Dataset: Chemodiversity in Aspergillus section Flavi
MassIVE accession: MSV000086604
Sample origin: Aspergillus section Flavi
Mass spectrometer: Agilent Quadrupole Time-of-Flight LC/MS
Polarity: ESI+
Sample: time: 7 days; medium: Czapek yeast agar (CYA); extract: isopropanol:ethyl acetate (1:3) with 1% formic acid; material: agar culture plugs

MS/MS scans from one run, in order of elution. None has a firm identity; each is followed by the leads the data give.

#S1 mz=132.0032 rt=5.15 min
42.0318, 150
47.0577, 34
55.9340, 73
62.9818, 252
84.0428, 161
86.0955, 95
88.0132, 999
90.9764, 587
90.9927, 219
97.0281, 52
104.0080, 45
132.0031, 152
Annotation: Likely inorganic or metal-containing ion. This scan alone may not settle the call.

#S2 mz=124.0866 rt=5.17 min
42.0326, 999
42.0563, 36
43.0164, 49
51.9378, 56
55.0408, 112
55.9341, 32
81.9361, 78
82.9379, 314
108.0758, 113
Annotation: Ion formula C6H10N3+; adduct and structure open. This scan alone may not settle the call.

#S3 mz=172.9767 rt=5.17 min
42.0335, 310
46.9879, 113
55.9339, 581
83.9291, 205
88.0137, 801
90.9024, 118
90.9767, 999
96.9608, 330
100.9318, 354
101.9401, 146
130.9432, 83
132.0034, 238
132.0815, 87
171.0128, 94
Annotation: Likely inorganic or metal-containing ion.

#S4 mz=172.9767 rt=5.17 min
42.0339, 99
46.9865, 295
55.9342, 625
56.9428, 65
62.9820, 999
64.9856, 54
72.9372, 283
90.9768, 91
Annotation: Likely inorganic or metal-containing ion.

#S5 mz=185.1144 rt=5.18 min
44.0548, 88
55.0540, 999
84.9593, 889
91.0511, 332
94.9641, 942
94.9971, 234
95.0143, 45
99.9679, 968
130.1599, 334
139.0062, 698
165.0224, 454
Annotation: Likely inorganic or metal-containing ion. This scan alone may not settle the call.

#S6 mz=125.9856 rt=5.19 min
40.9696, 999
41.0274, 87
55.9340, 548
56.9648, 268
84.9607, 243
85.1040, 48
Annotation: Likely inorganic or metal-containing ion.

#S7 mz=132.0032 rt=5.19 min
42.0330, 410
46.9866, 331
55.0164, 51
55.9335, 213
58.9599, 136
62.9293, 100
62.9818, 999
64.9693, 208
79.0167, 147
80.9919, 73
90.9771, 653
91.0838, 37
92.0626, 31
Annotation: Likely inorganic or metal-containing ion.

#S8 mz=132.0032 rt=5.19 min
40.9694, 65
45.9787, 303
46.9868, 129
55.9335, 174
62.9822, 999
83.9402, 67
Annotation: Likely inorganic or metal-containing ion.

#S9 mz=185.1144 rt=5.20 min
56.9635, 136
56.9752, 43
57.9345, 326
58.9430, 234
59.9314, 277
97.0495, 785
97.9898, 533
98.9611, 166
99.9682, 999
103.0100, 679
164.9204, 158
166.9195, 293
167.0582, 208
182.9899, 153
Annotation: Likely inorganic or metal-containing ion. This scan alone may not settle the call.

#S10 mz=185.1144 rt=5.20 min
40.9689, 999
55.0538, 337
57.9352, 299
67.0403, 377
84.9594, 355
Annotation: Likely inorganic or metal-containing ion. This scan alone may not settle the call.

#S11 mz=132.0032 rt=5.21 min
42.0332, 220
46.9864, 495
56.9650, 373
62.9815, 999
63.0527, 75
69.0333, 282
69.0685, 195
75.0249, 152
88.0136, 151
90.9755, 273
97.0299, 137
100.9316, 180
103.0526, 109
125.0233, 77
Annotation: Likely inorganic or metal-containing ion.

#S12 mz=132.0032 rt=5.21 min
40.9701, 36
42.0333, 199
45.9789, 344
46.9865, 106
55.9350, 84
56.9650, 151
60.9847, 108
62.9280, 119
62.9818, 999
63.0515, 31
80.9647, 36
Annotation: Likely inorganic or metal-containing ion.

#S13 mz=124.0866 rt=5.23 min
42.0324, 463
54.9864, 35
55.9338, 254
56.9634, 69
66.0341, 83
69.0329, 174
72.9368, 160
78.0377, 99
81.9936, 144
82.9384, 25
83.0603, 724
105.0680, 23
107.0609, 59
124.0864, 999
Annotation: Ion formula C6H10N3+; adduct and structure open.

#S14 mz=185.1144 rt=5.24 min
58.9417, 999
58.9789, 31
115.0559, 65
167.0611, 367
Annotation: Likely inorganic or metal-containing ion. This scan alone may not settle the call.

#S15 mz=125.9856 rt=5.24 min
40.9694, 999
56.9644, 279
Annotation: Likely inorganic or metal-containing ion.

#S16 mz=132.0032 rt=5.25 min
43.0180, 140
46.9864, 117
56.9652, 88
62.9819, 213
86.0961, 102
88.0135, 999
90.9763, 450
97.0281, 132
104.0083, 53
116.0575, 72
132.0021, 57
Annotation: Likely salt cluster ion: C3H4NO2Na2+. This scan alone may not settle the call.

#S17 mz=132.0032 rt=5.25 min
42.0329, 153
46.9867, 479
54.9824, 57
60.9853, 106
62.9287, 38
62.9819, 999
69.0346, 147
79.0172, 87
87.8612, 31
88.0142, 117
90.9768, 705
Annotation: Likely inorganic or metal-containing ion.

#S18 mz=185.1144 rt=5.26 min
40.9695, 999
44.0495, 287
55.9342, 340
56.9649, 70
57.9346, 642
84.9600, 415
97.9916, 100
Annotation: Likely inorganic or metal-containing ion. This scan alone may not settle the call.

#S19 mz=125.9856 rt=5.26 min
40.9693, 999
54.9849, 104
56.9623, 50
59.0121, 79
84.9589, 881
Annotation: Likely inorganic or metal-containing ion. This scan alone may not settle the call.

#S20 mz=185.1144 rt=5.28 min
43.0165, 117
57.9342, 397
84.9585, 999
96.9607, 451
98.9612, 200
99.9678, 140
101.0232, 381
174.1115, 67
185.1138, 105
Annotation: Likely inorganic or metal-containing ion. This scan alone may not settle the call.

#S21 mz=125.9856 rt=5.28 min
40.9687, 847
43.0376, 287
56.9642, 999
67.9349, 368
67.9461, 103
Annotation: Likely inorganic or metal-containing ion.

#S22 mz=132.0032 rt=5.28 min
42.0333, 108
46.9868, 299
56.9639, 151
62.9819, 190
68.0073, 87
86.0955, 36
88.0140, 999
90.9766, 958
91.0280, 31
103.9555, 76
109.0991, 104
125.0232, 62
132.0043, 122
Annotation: Likely salt cluster ion: C3H4NO2Na2+. This scan alone may not settle the call.

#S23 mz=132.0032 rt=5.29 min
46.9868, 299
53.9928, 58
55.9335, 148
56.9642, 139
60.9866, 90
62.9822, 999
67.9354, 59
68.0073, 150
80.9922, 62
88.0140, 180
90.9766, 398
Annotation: Likely inorganic or metal-containing ion.

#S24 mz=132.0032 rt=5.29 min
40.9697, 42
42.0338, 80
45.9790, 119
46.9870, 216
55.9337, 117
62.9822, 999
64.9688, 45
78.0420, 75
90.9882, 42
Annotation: Likely inorganic or metal-containing ion.

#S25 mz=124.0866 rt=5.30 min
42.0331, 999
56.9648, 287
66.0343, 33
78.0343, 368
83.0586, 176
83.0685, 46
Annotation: Tentatively 3,3'-Iminobispropanenitrile, N#CCCNCCC#N or a related isomer (C6H9N3, [M+H]+). Class: Organonitrogen compounds. This scan alone may not settle the call.
Chance of each structure for C6H9N3 [M+H]+: 3,3'-Iminobispropanenitrile, N#CCCNCCC#N: 0.29 | 2,5-dimethylpyrimidin-4-amine, Cc1ncc(C)c(N)n1: 0.06 | something else: 0.65

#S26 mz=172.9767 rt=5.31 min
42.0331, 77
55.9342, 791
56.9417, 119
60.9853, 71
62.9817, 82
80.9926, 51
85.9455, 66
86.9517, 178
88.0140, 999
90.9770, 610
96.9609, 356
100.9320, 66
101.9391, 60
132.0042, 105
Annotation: Likely inorganic or metal-containing ion.

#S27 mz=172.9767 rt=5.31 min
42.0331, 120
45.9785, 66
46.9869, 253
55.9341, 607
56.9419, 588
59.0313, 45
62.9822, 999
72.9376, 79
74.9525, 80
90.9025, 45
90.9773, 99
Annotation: Likely inorganic or metal-containing ion.

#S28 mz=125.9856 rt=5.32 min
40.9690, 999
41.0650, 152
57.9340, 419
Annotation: Likely inorganic or metal-containing ion.

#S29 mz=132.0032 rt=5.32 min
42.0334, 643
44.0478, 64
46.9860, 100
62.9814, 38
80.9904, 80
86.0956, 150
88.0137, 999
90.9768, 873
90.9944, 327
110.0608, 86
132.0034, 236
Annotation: Likely salt cluster ion: C3H4NO2Na2+. This scan alone may not settle the call.
